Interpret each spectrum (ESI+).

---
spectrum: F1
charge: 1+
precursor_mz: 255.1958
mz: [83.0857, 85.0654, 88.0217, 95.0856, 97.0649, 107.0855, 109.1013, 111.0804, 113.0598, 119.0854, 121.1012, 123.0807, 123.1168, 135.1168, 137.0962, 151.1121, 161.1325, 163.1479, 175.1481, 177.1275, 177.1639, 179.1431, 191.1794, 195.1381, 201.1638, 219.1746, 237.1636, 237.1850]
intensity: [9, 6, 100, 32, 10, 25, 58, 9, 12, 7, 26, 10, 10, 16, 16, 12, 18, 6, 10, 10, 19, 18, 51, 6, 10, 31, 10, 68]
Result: Ion formula C15H27O3+; adduct and structure open. RT 4.6 min.
Fragment ions: 83.0857 C6H11+; 85.0654 C5H9O+; 95.0856 C7H11+; 97.0649 C6H9O+; 107.0855 C8H11+; 109.1013 C8H13+; 111.0804 C7H11O+; 113.0598 C6H9O2+; 119.0854 C9H11+; 121.1012 C9H13+; 123.0807 C8H11O+; 123.1168 C9H15+; 135.1168 C10H15+; 137.0962 C9H13O+; 151.1121 C10H15O+; 161.1325 C12H17+; 163.1479 C12H19+; 175.1481 C13H19+; 177.1275 C12H17O+; 177.1639 C13H21+; 179.1431 C12H19O+; 191.1794 C14H23+; 195.1381 C12H19O2+; 201.1638 C15H21+; 219.1746 C15H23O+; 237.1850 C15H25O2+

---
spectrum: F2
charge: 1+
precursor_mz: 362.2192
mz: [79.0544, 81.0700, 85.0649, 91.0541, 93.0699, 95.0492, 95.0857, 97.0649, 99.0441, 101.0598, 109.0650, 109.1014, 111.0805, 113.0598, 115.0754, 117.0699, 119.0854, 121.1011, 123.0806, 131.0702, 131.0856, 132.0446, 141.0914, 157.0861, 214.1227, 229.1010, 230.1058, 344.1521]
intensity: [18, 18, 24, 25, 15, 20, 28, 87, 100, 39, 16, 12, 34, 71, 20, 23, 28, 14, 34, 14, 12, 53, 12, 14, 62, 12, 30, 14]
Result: Best ion formula, uncertain: C17H32NO7+. This scan alone may not settle the call. RT 4.6 min.
Fragment ions: 79.0544 C6H7+; 81.0700 C6H9+; 85.0649 C5H9O+; 91.0541 C7H7+; 93.0699 C7H9+; 95.0492 C6H7O+; 95.0857 C7H11+; 97.0649 C6H9O+; 99.0441 C5H7O2+; 101.0598 C5H9O2+; 109.0650 C7H9O+; 109.1014 C8H13+; 111.0805 C7H11O+; 113.0598 C6H9O2+; 115.0754 C6H11O2+; 117.0699 C9H9+; 119.0854 C9H11+; 121.1011 C9H13+; 123.0806 C8H11O+; 131.0702 C6H11O3+; 131.0856 C10H11+; 141.0914 C8H13O2+; 157.0861 C8H13O3+; 214.1227 C14H16NO+

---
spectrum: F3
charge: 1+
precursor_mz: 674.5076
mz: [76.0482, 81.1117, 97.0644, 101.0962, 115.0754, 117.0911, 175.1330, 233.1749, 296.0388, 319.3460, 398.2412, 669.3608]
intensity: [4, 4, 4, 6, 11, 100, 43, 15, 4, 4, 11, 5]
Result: Tentatively PPG (11), CC(O)COC(C)COC(C)COC(C)COC(C)COC(C)COC(C)COC(C)COC(C)COC(C)COC(C)CO (C33H68O12, [M+NH4]+). Likely class: Organooxygen compounds. RT 4.7 min.
Fragment ions: 101.0962 C6H13O+; 115.0754 C6H11O2+; 117.0911 C6H13O2+; 175.1330 C9H19O3+; 233.1749 C12H25O4+
Candidates for C33H68O12 [M+NH4]+, with the chance of each: PPG (11), CC(O)COC(C)COC(C)COC(C)COC(C)COC(C)COC(C)COC(C)COC(C)COC(C)COC(C)CO, p=0.70; not listed, p=0.30

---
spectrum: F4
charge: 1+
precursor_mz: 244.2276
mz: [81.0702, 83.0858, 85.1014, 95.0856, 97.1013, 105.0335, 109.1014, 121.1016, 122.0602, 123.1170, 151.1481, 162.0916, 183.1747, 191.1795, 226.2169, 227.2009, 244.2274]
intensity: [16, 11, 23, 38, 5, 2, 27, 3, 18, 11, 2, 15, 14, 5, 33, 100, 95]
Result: [M+H]+ of C14H29NO2; a weak lead is N-lauroylethanolamine, CCCCCCCCCCCC(=O)NCCO or something close to it. Likely class: Organonitrogen compounds. RT 4.9 min.
Fragment ions: 81.0702 C6H9+; 83.0858 C6H11+; 85.1014 C6H13+; 95.0856 C7H11+; 97.1013 C7H13+; 109.1014 C8H13+; 123.1170 C9H15+; 183.1747 C12H23O+; 191.1795 C14H23+; 226.2169 C14H28NO+; 227.2009 C14H27O2+; 244.2274 C14H30NO2+ precursor
Candidates for C14H29NO2 [M+H]+, with the chance of each: N-lauroylethanolamine, CCCCCCCCCCCC(=O)NCCO, p=0.51; N-(3-hydroxypropyl)undecanamide, CCCCCCCCCCC(=O)NCCCO, p=0.11; 2-aminoethyl dodecanoate, CCCCCCCCCCCC(=O)OCCN, p=0.05; not listed, p=0.33

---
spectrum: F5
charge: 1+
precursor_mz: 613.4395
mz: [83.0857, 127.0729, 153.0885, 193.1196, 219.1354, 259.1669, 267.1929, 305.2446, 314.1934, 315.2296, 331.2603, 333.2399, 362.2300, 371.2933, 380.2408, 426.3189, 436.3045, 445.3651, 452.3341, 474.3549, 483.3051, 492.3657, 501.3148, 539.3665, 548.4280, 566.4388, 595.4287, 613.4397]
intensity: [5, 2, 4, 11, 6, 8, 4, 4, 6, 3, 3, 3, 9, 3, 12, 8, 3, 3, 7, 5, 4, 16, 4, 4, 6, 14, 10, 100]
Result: Neutral losses: H2O to 595.4287. By mass alone: 83.0857 C6H11+. RT 4.6 min.

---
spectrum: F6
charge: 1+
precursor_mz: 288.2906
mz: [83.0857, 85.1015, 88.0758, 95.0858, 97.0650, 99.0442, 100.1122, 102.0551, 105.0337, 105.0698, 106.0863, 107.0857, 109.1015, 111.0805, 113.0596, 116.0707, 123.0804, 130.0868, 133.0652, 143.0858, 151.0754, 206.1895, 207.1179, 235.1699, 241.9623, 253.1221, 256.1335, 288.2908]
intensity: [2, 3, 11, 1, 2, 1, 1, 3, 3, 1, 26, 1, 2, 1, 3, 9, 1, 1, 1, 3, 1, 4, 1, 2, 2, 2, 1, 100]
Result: Best ion formula, uncertain: C17H38NO2+. RT 4.5 min.
Fragment ions: 83.0857 C6H11+; 85.1015 C6H13+; 88.0758 C4H10NO+; 95.0858 C7H11+; 97.0650 C6H9O+; 100.1122 C6H14N+; 106.0863 C4H12NO2+; 107.0857 C8H11+; 109.1015 C8H13+; 111.0805 C7H11O+; 288.2908 C17H38NO2+ precursor
Candidates for C17H34O2 [M+NH4]+, with the chance of each: Methyl hexadecanoate, CCCCCCCCCCCCCCCC(=O)OC, p=0.24; FA 17:0, CCCCCCCCCCCCCCCCC(=O)O, p=0.06; not listed, p=0.70

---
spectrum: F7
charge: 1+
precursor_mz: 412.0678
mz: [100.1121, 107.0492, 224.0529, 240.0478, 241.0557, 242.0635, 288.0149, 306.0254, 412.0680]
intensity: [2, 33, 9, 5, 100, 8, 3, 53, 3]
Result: Best ion formula, uncertain: C21H18NO4S2+. RT 4.6 min.
Fragment ions: 107.0492 C7H7O+; 224.0529 C14H10NS+; 240.0478 C14H10NOS+; 241.0557 C14H11NOS+•; 242.0635 C14H12NOS+; 306.0254 C14H12NO3S2+; 412.0680 C21H18NO4S2+ precursor

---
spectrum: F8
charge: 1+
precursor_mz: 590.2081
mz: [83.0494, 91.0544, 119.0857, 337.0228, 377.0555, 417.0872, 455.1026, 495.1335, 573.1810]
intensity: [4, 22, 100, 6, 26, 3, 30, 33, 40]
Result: Neutral losses: NH3 to 573.1810. By mass alone: 119.0857 C9H11+, 91.0544 C7H7+. RT 4.8 min.

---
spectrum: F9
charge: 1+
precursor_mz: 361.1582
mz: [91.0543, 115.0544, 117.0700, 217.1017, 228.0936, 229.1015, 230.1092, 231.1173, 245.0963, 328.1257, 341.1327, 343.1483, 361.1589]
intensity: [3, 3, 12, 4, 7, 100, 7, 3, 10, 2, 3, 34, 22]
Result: C27H21O+; most likely C27H20O as [M+H]+. No structure assigned. RT 4.9 min.
Fragment ions: 117.0700 C9H9+; 229.1015 C18H13+; 245.0963 C18H13O+; 343.1483 C27H19+; 361.1589 C27H21O+ precursor

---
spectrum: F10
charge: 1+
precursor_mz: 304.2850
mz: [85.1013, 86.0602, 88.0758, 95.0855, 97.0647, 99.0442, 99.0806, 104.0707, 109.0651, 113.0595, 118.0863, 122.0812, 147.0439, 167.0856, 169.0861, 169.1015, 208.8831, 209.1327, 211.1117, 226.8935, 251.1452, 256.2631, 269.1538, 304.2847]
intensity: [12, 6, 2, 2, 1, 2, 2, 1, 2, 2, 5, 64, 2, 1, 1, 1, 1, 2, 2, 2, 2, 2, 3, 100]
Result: C17H38NO3+; most likely C17H37NO3 as [M+H]+. No structure assigned. RT 4.5 min.
Fragment ions: 85.1013 C6H13+; 86.0602 C4H8NO+; 118.0863 C5H12NO2+; 122.0812 C4H12NO3+; 304.2847 C17H38NO3+ precursor
Candidates for C17H37NO3 [M+H]+, with the chance of each: N,N-bis(2-hydroxyethyl)tridecan-1-amine oxide, CCCCCCCCCCCCC[N+]([O-])(CCO)CCO, p=0.46; not listed, p=0.54

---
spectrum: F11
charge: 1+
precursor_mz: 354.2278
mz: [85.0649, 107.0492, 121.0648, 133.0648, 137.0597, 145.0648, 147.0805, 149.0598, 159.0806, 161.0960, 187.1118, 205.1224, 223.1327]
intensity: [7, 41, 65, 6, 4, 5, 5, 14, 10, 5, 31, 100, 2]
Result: C19H32NO5+; most likely C19H28O5 as [M+NH4]+. No structure assigned. RT 4.5 min.
Fragment ions: 85.0649 C5H9O+; 107.0492 C7H7O+; 121.0648 C8H9O+; 133.0648 C9H9O+; 137.0597 C8H9O2+; 145.0648 C10H9O+; 147.0805 C10H11O+; 149.0598 C9H9O2+; 159.0806 C11H11O+; 161.0960 C11H13O+; 187.1118 C13H15O+; 205.1224 C13H17O2+

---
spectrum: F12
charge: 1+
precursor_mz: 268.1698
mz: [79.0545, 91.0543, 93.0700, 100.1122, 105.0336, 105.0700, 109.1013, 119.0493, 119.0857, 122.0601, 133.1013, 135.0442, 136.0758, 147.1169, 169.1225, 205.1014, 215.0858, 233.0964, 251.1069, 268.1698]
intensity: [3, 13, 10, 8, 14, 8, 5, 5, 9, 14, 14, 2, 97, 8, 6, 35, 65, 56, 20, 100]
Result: C18H22NO+; most likely C18H21NO as [M+H]+. No structure assigned. RT 4.9 min.
Fragment ions: 91.0543 C7H7+; 93.0700 C7H9+; 100.1122 C6H14N+; 105.0336 C7H5O+; 105.0700 C8H9+; 109.1013 C8H13+; 119.0493 C8H7O+; 119.0857 C9H11+; 122.0601 C7H8NO+; 133.1013 C10H13+; 136.0758 C8H10NO+; 147.1169 C11H15+; 205.1014 C16H13+; 268.1698 C18H22NO+ precursor

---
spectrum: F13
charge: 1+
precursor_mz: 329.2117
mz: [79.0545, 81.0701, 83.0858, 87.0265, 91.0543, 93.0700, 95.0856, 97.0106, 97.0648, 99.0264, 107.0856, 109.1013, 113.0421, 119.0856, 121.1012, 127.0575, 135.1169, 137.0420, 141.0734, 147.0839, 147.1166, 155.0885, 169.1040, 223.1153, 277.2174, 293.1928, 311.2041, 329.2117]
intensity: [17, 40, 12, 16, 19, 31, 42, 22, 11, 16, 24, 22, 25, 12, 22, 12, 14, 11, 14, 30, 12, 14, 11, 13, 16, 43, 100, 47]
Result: Best ion formula, uncertain: C18H33O3S+. RT 4.8 min.
Fragment ions: 79.0545 C6H7+; 81.0701 C6H9+; 83.0858 C6H11+; 87.0265 C4H7S+; 91.0543 C7H7+; 93.0700 C7H9+; 95.0856 C7H11+; 97.0106 C5H5S+; 97.0648 C6H9O+; 99.0264 C5H7S+; 107.0856 C8H11+; 109.1013 C8H13+; 113.0421 C6H9S+; 119.0856 C9H11+; 121.1012 C9H13+; 127.0575 C7H11S+; 135.1169 C10H15+; 137.0420 C8H9S+; 141.0734 C8H13S+; 147.0839 C7H15OS+; 147.1166 C11H15+; 155.0885 C9H15S+; 169.1040 C10H17S+; 277.2174 C18H29O2+; 293.1928 C18H29OS+; 311.2041 C18H31O2S+; 329.2117 C18H33O3S+ precursor

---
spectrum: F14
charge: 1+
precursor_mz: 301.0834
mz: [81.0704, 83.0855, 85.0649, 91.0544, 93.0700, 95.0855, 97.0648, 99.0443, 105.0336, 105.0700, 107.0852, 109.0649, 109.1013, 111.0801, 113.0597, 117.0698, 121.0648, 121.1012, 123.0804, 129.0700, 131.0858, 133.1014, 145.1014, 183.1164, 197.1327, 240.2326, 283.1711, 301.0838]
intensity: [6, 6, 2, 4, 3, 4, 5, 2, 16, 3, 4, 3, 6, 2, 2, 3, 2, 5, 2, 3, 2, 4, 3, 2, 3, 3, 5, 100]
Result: Ion formula C18H14NaO3+; adduct and structure open. This ion alone may not settle the call. RT 4.5 min.

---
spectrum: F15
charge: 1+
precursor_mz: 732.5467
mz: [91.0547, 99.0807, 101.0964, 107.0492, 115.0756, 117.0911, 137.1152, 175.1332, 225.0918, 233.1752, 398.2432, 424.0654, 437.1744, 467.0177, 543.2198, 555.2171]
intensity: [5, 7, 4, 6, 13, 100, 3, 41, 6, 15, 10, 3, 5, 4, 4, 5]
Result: Likely PPG (12), CC(O)COC(C)COC(C)COC(C)COC(C)COC(C)COC(C)COC(C)COC(C)COC(C)COC(C)COC(C)CO (C36H74O13, [M+NH4]+). Likely class: Organooxygen compounds. RT 4.9 min.
Fragment ions: 91.0547 C7H7+; 99.0807 C6H11O+; 101.0964 C6H13O+; 107.0492 C7H7O+; 115.0756 C6H11O2+; 117.0911 C6H13O2+; 175.1332 C9H19O3+; 225.0918 C15H13O2+; 233.1752 C12H25O4+; 398.2432 C25H34O4+•
Candidates for C36H74O13 [M+NH4]+, with the chance of each: PPG (12), CC(O)COC(C)COC(C)COC(C)COC(C)COC(C)COC(C)COC(C)COC(C)COC(C)COC(C)COC(C)CO, p=0.87; not listed, p=0.13

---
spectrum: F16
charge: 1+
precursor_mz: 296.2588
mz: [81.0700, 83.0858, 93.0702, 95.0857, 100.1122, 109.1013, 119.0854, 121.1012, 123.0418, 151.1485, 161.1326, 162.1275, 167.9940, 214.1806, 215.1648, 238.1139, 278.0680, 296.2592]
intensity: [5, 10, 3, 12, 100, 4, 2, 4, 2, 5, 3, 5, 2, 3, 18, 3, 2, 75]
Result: C18H34NO2+; most likely C18H33NO2 as [M+H]+. No structure assigned. RT 4.9 min.
Fragment ions: 81.0700 C6H9+; 83.0858 C6H11+; 95.0857 C7H11+; 100.1122 C6H14N+; 109.1013 C8H13+; 121.1012 C9H13+; 151.1485 C11H19+; 162.1275 C11H16N+; 296.2592 C18H34NO2+ precursor

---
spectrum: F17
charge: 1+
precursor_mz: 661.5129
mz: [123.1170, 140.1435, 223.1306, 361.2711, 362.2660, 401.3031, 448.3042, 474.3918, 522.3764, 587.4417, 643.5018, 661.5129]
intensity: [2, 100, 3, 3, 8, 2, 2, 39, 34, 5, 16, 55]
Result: Neutral losses: H2O to 643.5018. By mass alone: 140.1435 C9H18N+. RT 4.8 min.

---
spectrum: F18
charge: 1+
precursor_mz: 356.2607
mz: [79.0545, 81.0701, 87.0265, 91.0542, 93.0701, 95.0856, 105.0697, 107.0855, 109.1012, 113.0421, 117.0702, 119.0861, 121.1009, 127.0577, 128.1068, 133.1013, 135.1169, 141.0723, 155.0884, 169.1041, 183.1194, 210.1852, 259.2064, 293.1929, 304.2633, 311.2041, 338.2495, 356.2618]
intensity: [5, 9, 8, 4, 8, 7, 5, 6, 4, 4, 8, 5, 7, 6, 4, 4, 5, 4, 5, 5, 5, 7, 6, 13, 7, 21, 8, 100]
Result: Formula candidates: C20H38NO2S+ (score 0.73, explains 100%). If right, neutral C20H37NO2S, [M+H]+. Under C20H38NO2S+: main product ions: 338.2495 C20H36NOS+, 311.2041 C18H31O2S+, 304.2633 C20H34NO+, 293.1929 C18H29OS+, 259.2064 C18H27O+, 210.1852 C13H24NO+, 183.1194 C11H19S+, 169.1041 C10H17S+, 155.0884 C9H15S+, 141.0723 C8H13S+, 135.1169 C10H15+, 133.1013 C10H13+, 128.1068 C7H14NO+, 127.0577 C7H11S+, 121.1009 C9H13+, 119.0861 C9H11+, 117.0702 C9H9+, 113.0421 C6H9S+, 109.1012 C8H13+, 107.0855 C8H11+, 105.0697 C8H9+, 95.0856 C7H11+, 93.0701 C7H9+, 91.0542 C7H7+, 87.0265 C4H7S+, 81.0701 C6H9+, 79.0545 C6H7+. Neutral losses: H2O to 338.2495, C2H7N to 311.2041. RT 4.8 min.

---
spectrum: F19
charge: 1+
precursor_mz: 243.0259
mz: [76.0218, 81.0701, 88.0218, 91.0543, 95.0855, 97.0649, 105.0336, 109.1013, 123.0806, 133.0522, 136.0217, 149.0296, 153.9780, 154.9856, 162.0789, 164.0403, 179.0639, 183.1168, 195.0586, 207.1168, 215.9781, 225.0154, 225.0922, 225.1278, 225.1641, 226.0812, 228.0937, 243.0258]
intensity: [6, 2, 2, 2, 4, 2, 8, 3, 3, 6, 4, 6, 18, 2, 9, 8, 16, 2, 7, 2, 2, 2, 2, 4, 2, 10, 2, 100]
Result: C9H11N2O2S2+; most likely C9H10N2O2S2 as [M+H]+. No structure assigned. RT 4.5 min.
Fragment ions: 76.0218 C2H6NS+; 81.0701 C6H9+; 88.0218 C3H6NS+; 91.0543 C7H7+; 95.0855 C7H11+; 97.0649 C6H9O+; 105.0336 C7H5O+; 123.0806 C8H11O+; 133.0522 C8H7NO+•; 136.0217 C7H6NS+; 149.0296 C8H7NS+•; 153.9780 C6H4NS2+; 154.9856 C6H5NS2+•; 162.0789 C9H10N2O+•; 164.0403 C8H8N2S+•; 179.0639 C9H11N2S+; 195.0586 C9H11N2OS+; 225.0154 C9H9N2OS2+; 243.0258 C9H11N2O2S2+ precursor

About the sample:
Sample origin: Marinobacter
Instrument: Q Exactive
Study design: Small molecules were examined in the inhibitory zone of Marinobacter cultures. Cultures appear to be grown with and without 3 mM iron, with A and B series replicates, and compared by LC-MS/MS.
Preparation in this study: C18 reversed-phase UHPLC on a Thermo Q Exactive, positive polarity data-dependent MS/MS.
Dataset: Bacterial inhibitory zone exp 20190118
